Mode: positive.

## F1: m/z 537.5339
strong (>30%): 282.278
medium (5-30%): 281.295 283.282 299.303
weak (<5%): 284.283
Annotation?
[M+H]+ of C34H68N2O2; a weak lead is N-[2-(hexadecanoylamino)ethyl]hexadecanamide, CCCCCCCCCCCCCCCC(=O)NCCNC(=O)CCCCCCCCCCCCCCC or something close to it. RT = 624 s.
Structure candidates for C34H68N2O2 [M+H]+, most likely first: N-[2-(hexadecanoylamino)ethyl]hexadecanamide, CCCCCCCCCCCCCCCC(=O)NCCNC(=O)CCCCCCCCCCCCCCC, p=68%; other, p=32%
Assigned peaks: 282.278 = C18H36NO+; 281.295 = C18H37N2+

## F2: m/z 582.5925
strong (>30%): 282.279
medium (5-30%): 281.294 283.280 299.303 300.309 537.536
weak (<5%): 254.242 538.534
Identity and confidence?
[M+NH4]+ of C36H72N2O2; probably N-[2-(hexadecanoylamino)ethyl]octadecanamide, CCCCCCCCCCCCCCCCCC(=O)NCCNC(=O)CCCCCCCCCCCCCCC or a near isomer. RT = 627 s.
Structure candidates for C36H72N2O2 [M+NH4]+, most likely first: N-[2-(hexadecanoylamino)ethyl]octadecanamide, CCCCCCCCCCCCCCCCCC(=O)NCCNC(=O)CCCCCCCCCCCCCCC, p=71%; other, p=29%
Assigned peaks: 537.536 = C34H69N2O2+ (loss of C2H7N); 282.279 = C18H36NO+; 281.294 = C18H37N2+

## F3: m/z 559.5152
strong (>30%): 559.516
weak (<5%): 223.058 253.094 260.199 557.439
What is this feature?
Best ion formula, uncertain: C34H68N2NaO2+. This ion alone may not settle the call. RT = 627 s

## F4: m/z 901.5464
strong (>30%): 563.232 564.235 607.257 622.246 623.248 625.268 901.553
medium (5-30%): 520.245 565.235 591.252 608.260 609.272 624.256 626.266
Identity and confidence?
Best ion formula, uncertain: C55H73N4O7+. This scan alone may not settle the call. RT = 627 s.
Assigned peaks: 901.553 = C55H73N4O7+ precursor; 626.266 = C41H38O6+•; 625.268 = C35H37N4O7+; 624.256 = C35H36N4O7+•; 623.248 = C35H35N4O7+; 609.272 = C35H37N4O6+; 607.257 = C35H35N4O6+; 564.235 = C35H34NO6+; 563.232 = C35H33NO6+•; 520.245 = C29H34N3O6+

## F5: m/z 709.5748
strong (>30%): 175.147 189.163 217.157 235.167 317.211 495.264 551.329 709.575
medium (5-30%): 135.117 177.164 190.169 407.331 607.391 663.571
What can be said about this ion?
Best ion formula, uncertain: C46H77O5+. This scan alone may not settle the call. RT = 628 s

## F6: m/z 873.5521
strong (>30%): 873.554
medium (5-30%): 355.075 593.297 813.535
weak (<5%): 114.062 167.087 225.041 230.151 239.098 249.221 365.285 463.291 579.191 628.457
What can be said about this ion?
Likely siloxane background ion. This scan alone may not settle the call. RT = 634 s

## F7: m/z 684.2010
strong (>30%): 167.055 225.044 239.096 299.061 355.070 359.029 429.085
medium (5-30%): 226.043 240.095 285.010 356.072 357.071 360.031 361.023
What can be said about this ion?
Likely siloxane background ion. RT = 642 s

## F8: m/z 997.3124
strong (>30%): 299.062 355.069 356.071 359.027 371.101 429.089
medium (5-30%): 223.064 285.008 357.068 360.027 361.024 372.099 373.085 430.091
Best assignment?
Likely siloxane background ion. RT = 644 s

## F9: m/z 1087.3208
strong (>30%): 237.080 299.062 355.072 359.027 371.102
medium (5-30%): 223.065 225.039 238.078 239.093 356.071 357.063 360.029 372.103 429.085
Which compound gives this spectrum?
Likely siloxane background ion. RT = 645 s

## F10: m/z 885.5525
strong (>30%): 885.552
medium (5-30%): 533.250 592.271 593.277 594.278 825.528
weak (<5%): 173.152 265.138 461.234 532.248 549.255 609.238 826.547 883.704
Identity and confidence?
[M+H]+ of C55H72N4O6; a weak lead is CCC1c2cc3[nH]c4c(c3C)C(=O)C(C(=O)OC)=c4c3nc(cc4[nH]c(cc(n2)C1C)c(=C(C)O)c4C)C(C)C3CCC(=O)OCC=C(C)CCCC(C)CCC=C(C)CCC=C(C)C or something close to it. RT = 646 s.
Structure candidates for C55H72N4O6 [M+H]+, most likely first: CCC1c2cc3[nH]c4c(c3C)C(=O)C(C(=O)OC)=c4c3nc(cc4[nH]c(cc(n2)C1C)c(=C(C)O)c4C)C(C)C3CCC(=O)OCC=C(C)CCCC(C)CCC=C(C)CCC=C(C)C, p=35%; CCC1c2cc3[nH]c4c(c5nc(cc6[nH]c(cc(n2)C1C)c(C(C)=O)c6C)C(C)C5CCC(=O)OCC=C(C)CCCC(C)CCC=C(C)CCC=C(C)C)C(C(=O)OC)=C(O)c4c3C, p=18%; CC=C1c2cc3[nH]c4c(c3C)C(=O)C(C(=O)OC)=c4c3nc(cc4[nH]c(cc(n2)C1C)c(=C(C)O)c4C)C(C)C3CCC(=O)OCC=C(C)CCCC(C)CCCC(C)CCC=C(C)C, p=4%; other, p=43%
Assigned peaks: 885.552 = C55H73N4O6+ precursor; 826.547 = C54H72N3O4+ (loss of CHNO2); 825.528 = C53H69N4O4+ (loss of C2H4O2); 593.277 = C35H37N4O5+; 592.271 = C37H38NO6+; 533.250 = C30H35N3O6+•; 532.248 = C35H34NO4+; 461.234 = C30H29N4O+; 265.138 = C10H21N2O6+

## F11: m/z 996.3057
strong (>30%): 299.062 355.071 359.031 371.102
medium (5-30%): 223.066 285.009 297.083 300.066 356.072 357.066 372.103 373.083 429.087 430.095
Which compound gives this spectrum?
Likely siloxane background ion. RT = 646 s

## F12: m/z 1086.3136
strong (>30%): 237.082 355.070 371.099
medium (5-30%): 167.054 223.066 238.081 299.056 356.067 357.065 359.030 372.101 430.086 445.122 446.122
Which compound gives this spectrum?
Likely siloxane background ion. RT = 647 s

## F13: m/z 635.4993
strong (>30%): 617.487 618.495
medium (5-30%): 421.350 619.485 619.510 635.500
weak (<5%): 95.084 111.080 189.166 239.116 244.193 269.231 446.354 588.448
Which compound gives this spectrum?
Best ion formula, uncertain: C40H68NaO4+. RT = 649 s.
Assigned peaks: 635.500 = C40H68NaO4+ precursor; 618.495 = C40H67NaO3+•; 617.487 = C40H66NaO3+ (loss of H2O); 111.080 = C7H11O+

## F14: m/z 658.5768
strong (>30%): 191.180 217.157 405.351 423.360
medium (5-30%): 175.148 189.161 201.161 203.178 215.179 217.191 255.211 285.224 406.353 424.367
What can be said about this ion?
Best ion formula, uncertain: C42H76NO4+. This scan alone may not settle the call. Some main peaks are unassigned, so the spectrum may be mixed. RT = 650 s

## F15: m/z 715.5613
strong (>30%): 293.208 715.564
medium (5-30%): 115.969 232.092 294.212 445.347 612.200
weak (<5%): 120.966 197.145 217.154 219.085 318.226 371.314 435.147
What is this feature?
Best ion formula, uncertain: C46H76NaO4+. This scan alone may not settle the call. RT = 651 s.
Assigned peaks: 715.564 = C46H76NaO4+ precursor; 445.347 = C32H45O+; 371.314 = C22H43O4+; 293.208 = C16H30NaO3+

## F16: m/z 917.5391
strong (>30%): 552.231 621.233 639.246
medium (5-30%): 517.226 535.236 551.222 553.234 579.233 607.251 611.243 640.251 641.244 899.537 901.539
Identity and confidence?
Best ion formula, uncertain: C55H73N4O8+. RT = 657 s.
Assigned peaks: 639.246 = C35H35N4O8+; 621.233 = C35H33N4O7+; 579.233 = C34H33N3O6+•; 552.231 = C29H34N3O8+; 535.236 = C34H33NO5+•; 517.226 = C34H31NO4+•

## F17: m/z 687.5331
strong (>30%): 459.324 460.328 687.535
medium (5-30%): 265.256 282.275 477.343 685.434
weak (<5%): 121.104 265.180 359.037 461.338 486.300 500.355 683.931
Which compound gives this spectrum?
Best ion formula, uncertain: C44H72NaO4+. This ion alone may not settle the call. RT = 661 s.
Assigned peaks: 687.535 = C44H72NaO4+ precursor; 459.324 = C30H44NaO2+; 265.180 = C16H25O3+

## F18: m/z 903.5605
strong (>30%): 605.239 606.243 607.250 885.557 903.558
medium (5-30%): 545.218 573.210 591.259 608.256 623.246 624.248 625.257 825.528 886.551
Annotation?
Best ion formula, uncertain: C55H75N4O7+. This scan alone may not settle the call. RT = 665 s

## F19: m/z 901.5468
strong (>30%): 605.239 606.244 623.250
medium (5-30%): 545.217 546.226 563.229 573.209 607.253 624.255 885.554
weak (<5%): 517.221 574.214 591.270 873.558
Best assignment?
[M+H]+ of C55H72N4O7; a weak lead is C=Cc1c(C)c2cc3nc(c4c5[nH]c(cc6nc(cc1[nH]2)C(C=O)=C6CC)c(C)c5C(=O)C4(O)C(=O)OC)C(CCC(=O)OCC=C(C)CCCC(C)CCCC(C)CCCC(C)C)C3C or something close to it. RT = 666 s.
Structure candidates for C55H72N4O7 [M+H]+, most likely first: C=Cc1c(C)c2cc3nc(c4c5[nH]c(cc6nc(cc1[nH]2)C(C=O)=C6CC)c(C)c5C(=O)C4(O)C(=O)OC)C(CCC(=O)OCC=C(C)CCCC(C)CCCC(C)CCCC(C)C)C3C, p=51%; other, p=49%
Assigned peaks: 623.250 = C35H35N4O7+; 607.253 = C35H35N4O6+; 605.239 = C35H33N4O6+; 563.229 = C33H31N4O5+; 545.217 = C33H29N4O4+

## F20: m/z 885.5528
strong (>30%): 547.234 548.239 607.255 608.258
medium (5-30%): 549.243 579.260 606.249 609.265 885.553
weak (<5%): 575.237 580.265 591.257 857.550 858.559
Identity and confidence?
C55H73N4O6+; most likely C55H72N4O6 as [M+H]+. No structure assigned. RT = 683 s.
Structure candidates for C55H72N4O6 [M+H]+, most likely first: C=CC1=C(C)C2=NC1=CC1=NC(=C(CC)C1=CO)C=c1[nH]c3c(c1C)C(=O)C(C(=O)OC)C=3C1=NC(=C2)C(C)C1CCC(=O)OCC=C(C)CCCC(C)CCCC(C)CCCC(C)C, p=30%; C=CC1=C(C)C2=NC1=CC1=NC(=CC3=NC4=C(C5=NC(=C2)C(C)C5CCC(=O)OCC=C(C)CCCC(C)CCCC(C)CCCC(C)C)C(O)(C(=O)OC)C(=O)C4=C3C)C(CC)=C1C, p=7%; C=CC1=C2C=C3N=C(C=c4[nH]c5c(c4C)C(=O)C(C(=O)OC)C=5C4=NC(=CC(=N2)C1=CO)C(C)C4CCC(=O)OCC=C(C)CCCC(C)CCCC(C)CCCC(C)C)C(CC)=C3C, p=4%; other, p=59%
Assigned peaks: 885.553 = C55H73N4O6+ precursor; 607.255 = C35H35N4O6+; 606.249 = C35H34N4O6+•; 579.260 = C34H35N4O5+; 547.234 = C33H31N4O4+

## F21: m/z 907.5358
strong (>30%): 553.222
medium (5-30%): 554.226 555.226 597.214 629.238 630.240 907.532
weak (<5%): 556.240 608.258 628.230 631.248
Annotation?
Best ion formula, uncertain: C55H72N4NaO6+. RT = 684 s.
Structure candidates for C55H72N4O6 [M+Na]+, most likely first: Pheophytin-b, C=Cc1c(C)c2cc3nc(c4c5[nH]c(cc6nc(cc1[nH]2)C(C=O)=C6CC)c(C)c5C(=O)C4C(=O)OC)C(CCC(=O)OCC=C(C)CCCC(C)CCCC(C)CCCC(C)C)C3C, p=13%; other, p=87%

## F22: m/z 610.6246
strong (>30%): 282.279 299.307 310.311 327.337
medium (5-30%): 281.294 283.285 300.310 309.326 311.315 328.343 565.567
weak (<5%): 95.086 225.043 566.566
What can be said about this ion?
Tentative formulas, best first: C38H80N3O2+ (68% of fragment height). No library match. RT = 685 s

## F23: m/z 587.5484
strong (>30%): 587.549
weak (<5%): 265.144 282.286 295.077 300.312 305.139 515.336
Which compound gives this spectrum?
Ion formula C36H72N2NaO2+; adduct and structure open. This ion alone may not settle the call. RT = 686 s

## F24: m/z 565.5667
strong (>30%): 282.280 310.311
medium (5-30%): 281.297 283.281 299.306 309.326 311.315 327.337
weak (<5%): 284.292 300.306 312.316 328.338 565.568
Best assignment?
[M+H]+ of C36H72N2O2; probably N-[2-(hexadecanoylamino)ethyl]octadecanamide, CCCCCCCCCCCCCCCCCC(=O)NCCNC(=O)CCCCCCCCCCCCCCC or a near isomer. RT = 687 s.
Structure candidates for C36H72N2O2 [M+H]+, most likely first: N-[2-(hexadecanoylamino)ethyl]octadecanamide, CCCCCCCCCCCCCCCCCC(=O)NCCNC(=O)CCCCCCCCCCCCCCC, p=73%; other, p=27%
Assigned peaks: 565.568 = C36H73N2O2+ precursor; 327.337 = C20H43N2O+; 310.311 = C20H40NO+; 309.326 = C20H41N2+; 299.306 = C18H39N2O+; 282.280 = C18H36NO+

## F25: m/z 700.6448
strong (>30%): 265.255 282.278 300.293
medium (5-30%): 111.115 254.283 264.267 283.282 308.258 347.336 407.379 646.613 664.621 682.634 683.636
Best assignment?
C42H86NO6+; most likely C42H85NO6 as [M+H]+. No structure assigned. RT = 692 s.
Assigned peaks: 682.634 = C42H84NO5+ (loss of H2O); 664.621 = C42H82NO4+ (loss of 2 H2O); 646.613 = C42H80NO3+ (loss of 3 H2O); 308.258 = C19H34NO2+; 282.278 = C18H36NO+; 264.267 = C18H34N+; 254.283 = C17H36N+

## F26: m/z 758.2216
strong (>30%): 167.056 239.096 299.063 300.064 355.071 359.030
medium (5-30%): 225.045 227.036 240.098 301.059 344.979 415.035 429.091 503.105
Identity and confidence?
Likely siloxane background ion. RT = 697 s

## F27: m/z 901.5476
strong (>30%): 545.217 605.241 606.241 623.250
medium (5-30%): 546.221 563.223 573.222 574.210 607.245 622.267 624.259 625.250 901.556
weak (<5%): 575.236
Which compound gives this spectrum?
[M+H]+ of C55H72N4O7; a weak lead is C=Cc1c(C)c2cc3nc(c4c5[nH]c(cc6nc(cc1[nH]2)C(C=O)=C6CC)c(C)c5C(=O)C4(O)C(=O)OC)C(CCC(=O)OCC=C(C)CCCC(C)CCCC(C)CCCC(C)C)C3C or something close to it. RT = 705 s.
Structure candidates for C55H72N4O7 [M+H]+, most likely first: C=Cc1c(C)c2cc3nc(c4c5[nH]c(cc6nc(cc1[nH]2)C(C=O)=C6CC)c(C)c5C(=O)C4(O)C(=O)OC)C(CCC(=O)OCC=C(C)CCCC(C)CCCC(C)CCCC(C)C)C3C, p=51%; other, p=49%
Assigned peaks: 901.556 = C55H73N4O7+ precursor; 624.259 = C35H36N4O7+•; 623.250 = C35H35N4O7+; 605.241 = C35H33N4O6+; 545.217 = C33H29N4O4+

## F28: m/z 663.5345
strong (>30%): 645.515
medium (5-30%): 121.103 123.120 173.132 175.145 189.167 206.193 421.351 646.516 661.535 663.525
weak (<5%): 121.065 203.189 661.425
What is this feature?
Likely inorganic or metal-containing ion. RT = 705 s

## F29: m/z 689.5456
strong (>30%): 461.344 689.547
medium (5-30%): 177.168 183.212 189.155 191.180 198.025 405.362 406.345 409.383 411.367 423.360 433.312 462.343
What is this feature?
Best ion formula, uncertain: C44H74NaO4+. This ion alone may not settle the call. RT = 707 s

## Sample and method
Organism: Atta texana
Mass spectrometer: maXis
Material: fungus garden
Setting: fungus garden layer C
Extract: dichloromethane-methanol (2:1)
Method: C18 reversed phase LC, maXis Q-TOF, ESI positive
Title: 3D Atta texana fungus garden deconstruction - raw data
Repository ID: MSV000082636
